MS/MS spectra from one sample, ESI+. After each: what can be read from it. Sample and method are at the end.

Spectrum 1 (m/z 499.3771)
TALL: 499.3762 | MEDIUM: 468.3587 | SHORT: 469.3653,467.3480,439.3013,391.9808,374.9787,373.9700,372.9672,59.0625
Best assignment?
Mass differences fit CH2O to 469.3653, CH4O to 467.3480. Assigned ions: 469.3653 C29H50NaO3+, 467.3480 C29H48NaO3+. Ion formula probably C30H52NaO4+. (p = 0.73). Retention time: 4.0 min.

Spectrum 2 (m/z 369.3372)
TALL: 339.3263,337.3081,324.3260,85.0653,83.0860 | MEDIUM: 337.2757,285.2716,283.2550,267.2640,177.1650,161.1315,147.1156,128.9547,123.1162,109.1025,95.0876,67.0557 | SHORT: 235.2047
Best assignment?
Mass differences fit CH2O to 339.3263, CH4O to 337.3081. Fragment formulas: 337.3081 C22H41O2+, 85.0653 C5H9O+. Ion formula probably C23H45O3+. (p = 0.76). Retention time: 4.0 min.
Ranked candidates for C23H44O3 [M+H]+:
  oxolan-2-ylmethyl octadecanoate, CCCCCCCCCCCCCCCCCC(=O)OCC1CCCO1, p=10%
  1-(oxan-2-yloxy)octadecan-9-one, CCCCCCCCCC(=O)CCCCCCCCOC1CCCCO1, p=8%
  OCC1CC1CCCCCCCCCCCCCCOC1CCCCO1, p=5%
  none of these, p=77%

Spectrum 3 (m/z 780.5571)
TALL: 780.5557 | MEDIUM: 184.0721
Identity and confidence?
Ion C44H79NO8P+, likely [M+H]+ of C44H78NO8P; structure open. Likely class: Glycerophospholipids. (p = 0.91). Retention time: 4.1 min.

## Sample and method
Sample metadata: run type: pooled QC
Project: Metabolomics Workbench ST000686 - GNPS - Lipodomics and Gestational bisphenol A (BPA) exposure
Tags: Metabolomics Workbench, ST000686, MS analysis
MassIVE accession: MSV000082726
